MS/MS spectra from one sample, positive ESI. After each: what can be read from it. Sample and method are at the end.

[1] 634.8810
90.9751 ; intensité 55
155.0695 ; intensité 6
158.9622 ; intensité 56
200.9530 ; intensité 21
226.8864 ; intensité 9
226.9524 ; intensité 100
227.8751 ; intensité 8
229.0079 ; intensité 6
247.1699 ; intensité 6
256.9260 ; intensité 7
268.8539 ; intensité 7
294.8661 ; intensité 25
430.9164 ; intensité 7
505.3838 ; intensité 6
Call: Reads as inorganic or metal-containing ion. Retention time: 7.0 min.

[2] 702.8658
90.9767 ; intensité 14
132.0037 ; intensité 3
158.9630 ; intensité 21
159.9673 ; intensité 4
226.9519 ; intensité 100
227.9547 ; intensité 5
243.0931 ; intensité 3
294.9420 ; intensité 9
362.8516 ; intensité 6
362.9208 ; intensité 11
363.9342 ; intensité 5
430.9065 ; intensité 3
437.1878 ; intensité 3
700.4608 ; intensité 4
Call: Reads as salt cluster ion (C10O10F15Na6+). Retention time: 7.0 min.

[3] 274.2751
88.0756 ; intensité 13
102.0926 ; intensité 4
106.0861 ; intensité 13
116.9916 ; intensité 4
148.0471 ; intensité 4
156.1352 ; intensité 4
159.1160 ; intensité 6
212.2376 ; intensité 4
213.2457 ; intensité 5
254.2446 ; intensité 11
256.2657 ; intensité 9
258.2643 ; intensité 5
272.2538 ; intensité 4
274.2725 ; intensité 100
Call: Peaks explained: 212.2376 C14H30N+, 106.0861 C4H12NO2+, 88.0756 C4H10NO+. Ion C16H36NO2+, likely [M+H]+ of C16H35NO2; structure open. Retention time: 6.9 min.

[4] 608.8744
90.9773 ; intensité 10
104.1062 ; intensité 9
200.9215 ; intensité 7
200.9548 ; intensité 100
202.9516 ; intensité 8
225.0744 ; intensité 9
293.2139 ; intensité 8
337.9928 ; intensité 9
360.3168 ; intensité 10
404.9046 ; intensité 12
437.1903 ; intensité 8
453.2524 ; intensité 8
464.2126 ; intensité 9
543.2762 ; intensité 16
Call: Reads as inorganic or metal-containing ion. A better scan would help confirm this. Retention time: 6.3 min.

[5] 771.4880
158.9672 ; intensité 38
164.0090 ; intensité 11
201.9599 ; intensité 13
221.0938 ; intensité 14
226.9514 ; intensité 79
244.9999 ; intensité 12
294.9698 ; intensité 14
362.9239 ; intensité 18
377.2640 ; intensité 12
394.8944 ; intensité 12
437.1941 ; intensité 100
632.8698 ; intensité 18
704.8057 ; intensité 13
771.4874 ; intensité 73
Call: Best ion formula, uncertain: C40H72N2O10P+. A better scan would help confirm this. Retention time: 6.6 min.

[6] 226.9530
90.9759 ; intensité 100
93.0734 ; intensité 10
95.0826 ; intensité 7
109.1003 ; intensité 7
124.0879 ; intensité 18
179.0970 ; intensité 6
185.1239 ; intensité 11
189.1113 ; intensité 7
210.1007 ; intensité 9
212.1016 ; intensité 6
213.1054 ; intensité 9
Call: Reads as salt cluster ion (C3H3O6Na4+). A better scan would help confirm this. Retention time: 7.0 min.

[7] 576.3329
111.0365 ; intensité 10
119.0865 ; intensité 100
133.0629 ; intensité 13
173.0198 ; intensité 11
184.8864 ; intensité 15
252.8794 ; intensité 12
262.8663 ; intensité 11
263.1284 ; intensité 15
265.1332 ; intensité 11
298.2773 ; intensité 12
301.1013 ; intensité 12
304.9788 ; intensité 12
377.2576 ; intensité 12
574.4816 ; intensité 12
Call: No annotation. Retention time: 6.9 min.

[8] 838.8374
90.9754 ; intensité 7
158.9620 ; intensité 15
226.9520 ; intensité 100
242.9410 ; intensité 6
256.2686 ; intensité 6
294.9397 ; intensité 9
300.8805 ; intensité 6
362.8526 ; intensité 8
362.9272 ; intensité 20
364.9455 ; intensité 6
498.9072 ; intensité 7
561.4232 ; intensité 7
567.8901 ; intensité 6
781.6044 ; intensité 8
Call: Reads as salt cluster ion (C12H8O20F6Na11+). A better scan would help confirm this. Retention time: 6.8 min.

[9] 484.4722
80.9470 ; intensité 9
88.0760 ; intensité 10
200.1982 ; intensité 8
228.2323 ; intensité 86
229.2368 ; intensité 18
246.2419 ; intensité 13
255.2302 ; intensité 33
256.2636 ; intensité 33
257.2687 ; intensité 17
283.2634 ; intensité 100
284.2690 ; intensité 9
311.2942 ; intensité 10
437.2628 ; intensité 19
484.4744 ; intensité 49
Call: Fragment formulas: 283.2634 C18H35O2+, 256.2636 C16H34NO+, 228.2323 C14H30NO+. Best ion formula, uncertain: C30H62NO3+. Retention time: 6.6 min.

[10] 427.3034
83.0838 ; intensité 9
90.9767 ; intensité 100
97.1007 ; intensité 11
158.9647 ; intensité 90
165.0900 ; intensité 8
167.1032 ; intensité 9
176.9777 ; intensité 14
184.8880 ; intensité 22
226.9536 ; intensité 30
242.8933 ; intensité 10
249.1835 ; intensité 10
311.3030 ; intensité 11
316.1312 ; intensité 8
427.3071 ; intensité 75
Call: Fragments with one fitting formula: 97.1007 C7H13+. Retention time: 6.9 min.

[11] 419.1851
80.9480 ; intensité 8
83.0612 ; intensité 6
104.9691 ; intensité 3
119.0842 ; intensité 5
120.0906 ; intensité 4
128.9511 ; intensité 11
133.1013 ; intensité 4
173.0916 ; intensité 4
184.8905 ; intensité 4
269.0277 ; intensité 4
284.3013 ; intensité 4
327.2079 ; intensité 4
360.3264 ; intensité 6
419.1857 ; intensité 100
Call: Fragments with one fitting formula: 173.0916 C7H13N2O3+, 133.1013 C10H13+, 83.0612 C4H7N2+. Retention time: 6.4 min.

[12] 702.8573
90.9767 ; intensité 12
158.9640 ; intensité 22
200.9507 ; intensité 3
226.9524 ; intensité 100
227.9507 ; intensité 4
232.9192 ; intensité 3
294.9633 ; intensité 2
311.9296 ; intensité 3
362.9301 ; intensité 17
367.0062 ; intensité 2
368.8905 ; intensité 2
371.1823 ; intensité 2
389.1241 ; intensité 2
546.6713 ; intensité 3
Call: Reads as salt cluster ion (C7H14O21P2Na9+). A better scan would help confirm this. Retention time: 7.0 min.

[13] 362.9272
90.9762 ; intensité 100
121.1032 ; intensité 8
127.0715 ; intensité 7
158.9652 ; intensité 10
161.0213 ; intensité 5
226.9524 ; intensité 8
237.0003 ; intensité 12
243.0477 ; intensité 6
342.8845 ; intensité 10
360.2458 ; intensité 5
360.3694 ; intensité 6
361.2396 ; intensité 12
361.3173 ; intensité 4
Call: Reads as inorganic or metal-containing ion. Retention time: 6.3 min.

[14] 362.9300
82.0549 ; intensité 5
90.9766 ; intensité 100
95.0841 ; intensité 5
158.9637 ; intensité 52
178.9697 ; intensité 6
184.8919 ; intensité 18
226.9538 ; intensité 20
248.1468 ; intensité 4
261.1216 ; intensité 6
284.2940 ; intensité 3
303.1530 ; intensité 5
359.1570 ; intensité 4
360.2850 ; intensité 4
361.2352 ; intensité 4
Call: Reads as salt cluster ion (C2H9O10SNa6+). Retention time: 6.9 min.

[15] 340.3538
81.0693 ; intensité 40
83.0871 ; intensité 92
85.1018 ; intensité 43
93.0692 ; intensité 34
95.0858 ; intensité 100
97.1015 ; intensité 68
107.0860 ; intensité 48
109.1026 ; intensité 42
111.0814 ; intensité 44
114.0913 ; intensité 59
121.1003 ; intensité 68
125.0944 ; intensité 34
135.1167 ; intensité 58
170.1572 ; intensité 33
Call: Fragments with one fitting formula: 135.1167 C10H15+, 121.1003 C9H13+, 107.0860 C8H11+, 97.1015 C7H13+, 95.0858 C7H11+. Retention time: 6.3 min.

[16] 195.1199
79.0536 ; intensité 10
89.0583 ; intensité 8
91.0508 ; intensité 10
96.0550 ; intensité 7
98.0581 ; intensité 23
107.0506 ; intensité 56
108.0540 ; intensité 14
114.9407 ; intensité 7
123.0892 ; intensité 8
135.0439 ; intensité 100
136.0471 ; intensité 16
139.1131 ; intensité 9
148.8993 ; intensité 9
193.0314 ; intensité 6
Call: Best ion formula, uncertain: C11H16NO2+. What was isolated is the M+1 isotope of that ion. Retention time: 6.1 min.

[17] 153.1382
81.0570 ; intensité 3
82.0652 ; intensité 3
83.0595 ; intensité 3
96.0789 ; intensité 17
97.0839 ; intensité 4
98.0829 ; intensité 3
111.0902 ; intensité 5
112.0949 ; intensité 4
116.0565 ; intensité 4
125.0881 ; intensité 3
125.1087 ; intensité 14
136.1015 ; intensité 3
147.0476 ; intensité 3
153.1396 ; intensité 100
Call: Precursor loses C3H6 to 111.0902. Fragments: 83.0595 C4H7N2+, 82.0652 C5H8N+. The ion is C9H17N2+. Retention time: 6.8 min.

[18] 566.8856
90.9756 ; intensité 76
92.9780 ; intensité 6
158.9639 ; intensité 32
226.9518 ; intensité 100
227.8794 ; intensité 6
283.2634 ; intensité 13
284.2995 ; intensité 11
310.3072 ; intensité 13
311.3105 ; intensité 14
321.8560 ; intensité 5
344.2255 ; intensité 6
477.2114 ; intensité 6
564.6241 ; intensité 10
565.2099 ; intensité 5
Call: Reads as inorganic or metal-containing ion. A better scan would help confirm this. Retention time: 6.9 min.

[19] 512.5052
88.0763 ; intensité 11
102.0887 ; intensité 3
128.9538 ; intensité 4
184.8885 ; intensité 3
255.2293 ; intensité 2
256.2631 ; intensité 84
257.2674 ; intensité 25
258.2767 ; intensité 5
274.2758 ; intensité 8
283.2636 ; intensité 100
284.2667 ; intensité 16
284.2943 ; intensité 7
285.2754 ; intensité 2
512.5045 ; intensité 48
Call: The ion is C32H66NO3+. A better scan would help confirm this. Retention time: 6.7 min.

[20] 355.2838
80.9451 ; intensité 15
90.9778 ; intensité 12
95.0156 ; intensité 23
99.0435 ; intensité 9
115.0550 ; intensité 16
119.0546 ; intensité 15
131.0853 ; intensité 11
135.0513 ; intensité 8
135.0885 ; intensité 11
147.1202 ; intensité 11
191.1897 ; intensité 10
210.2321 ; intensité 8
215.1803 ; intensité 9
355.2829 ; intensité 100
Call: Best ion formula, uncertain: C21H39O4+. A better scan would help confirm this. Retention time: 6.7 min.

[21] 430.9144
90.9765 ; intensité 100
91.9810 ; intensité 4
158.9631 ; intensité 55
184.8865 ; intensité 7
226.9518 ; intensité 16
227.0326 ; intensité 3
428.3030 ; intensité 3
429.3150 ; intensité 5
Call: Reads as salt cluster ion (C6H6O12Na7+). Retention time: 7.0 min.

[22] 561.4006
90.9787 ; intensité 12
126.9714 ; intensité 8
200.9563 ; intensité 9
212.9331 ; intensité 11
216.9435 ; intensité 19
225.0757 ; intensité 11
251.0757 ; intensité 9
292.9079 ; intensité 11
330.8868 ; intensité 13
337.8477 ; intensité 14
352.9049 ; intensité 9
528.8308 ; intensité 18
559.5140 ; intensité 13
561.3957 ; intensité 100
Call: Best ion formula, uncertain: C28H58NaO9+. A better scan would help confirm this. Retention time: 6.7 min.

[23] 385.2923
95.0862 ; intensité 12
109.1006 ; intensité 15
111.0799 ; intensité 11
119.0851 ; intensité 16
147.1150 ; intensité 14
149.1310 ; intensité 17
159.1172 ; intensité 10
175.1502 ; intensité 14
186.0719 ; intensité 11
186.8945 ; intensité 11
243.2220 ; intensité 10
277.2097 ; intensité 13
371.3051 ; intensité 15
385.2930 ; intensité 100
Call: Reads as siloxane background ion. A better scan would help confirm this. Retention time: 6.6 min.

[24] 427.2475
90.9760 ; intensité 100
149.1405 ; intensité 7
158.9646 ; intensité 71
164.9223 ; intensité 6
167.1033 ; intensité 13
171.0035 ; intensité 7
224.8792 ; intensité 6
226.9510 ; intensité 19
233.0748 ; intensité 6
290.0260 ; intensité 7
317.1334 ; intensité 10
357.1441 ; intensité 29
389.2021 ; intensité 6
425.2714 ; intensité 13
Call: Best ion formula, uncertain: C24H36NaO5+. A better scan would help confirm this. Much of the strong signal is not assigned to this ion. Retention time: 6.9 min.

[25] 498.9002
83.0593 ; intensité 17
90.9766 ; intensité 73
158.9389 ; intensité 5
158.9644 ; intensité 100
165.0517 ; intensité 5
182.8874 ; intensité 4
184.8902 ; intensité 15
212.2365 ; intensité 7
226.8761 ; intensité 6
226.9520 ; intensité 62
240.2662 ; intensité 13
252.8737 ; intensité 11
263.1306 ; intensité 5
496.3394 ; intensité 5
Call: Reads as inorganic or metal-containing ion. Retention time: 7.0 min.

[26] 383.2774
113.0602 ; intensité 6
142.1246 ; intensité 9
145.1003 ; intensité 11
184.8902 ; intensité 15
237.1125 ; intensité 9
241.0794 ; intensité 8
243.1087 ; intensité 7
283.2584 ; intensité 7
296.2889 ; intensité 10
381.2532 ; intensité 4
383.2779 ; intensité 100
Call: Best ion formula, uncertain: C22H39O5+. A better scan would help confirm this. Retention time: 6.9 min.

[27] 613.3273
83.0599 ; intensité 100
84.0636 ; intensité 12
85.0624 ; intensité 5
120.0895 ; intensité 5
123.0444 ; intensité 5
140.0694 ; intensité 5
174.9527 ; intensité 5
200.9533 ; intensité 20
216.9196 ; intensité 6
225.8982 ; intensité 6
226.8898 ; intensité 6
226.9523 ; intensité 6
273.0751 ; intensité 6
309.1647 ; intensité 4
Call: Best ion formula, uncertain: C34H37N12+. A better scan would help confirm this. Retention time: 6.9 min.

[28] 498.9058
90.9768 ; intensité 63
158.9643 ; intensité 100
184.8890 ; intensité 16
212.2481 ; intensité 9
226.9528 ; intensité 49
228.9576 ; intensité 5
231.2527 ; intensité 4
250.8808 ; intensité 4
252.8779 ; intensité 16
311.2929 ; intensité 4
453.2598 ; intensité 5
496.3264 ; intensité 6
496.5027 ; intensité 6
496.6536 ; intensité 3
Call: Reads as inorganic or metal-containing ion. Retention time: 6.9 min.

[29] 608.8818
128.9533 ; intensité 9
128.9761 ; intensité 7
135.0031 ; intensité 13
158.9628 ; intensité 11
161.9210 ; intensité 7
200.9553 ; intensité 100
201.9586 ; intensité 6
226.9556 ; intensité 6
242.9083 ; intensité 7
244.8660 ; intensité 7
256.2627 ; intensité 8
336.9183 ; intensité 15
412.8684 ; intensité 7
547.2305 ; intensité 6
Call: Reads as inorganic or metal-containing ion. Retention time: 6.3 min.

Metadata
Acquired on: maXis
Study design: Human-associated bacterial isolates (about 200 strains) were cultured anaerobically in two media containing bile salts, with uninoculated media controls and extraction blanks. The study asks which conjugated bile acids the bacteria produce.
This injection: time: 72 h anaerobic incubation; run type: medium control; extract: methanol; medium: reinforced clostridial medium with bile salts; strain: Propionibacterium acnes HL030PA2; method: polar C18 reverse phase, positive ESI, maXis Q-ToF
Data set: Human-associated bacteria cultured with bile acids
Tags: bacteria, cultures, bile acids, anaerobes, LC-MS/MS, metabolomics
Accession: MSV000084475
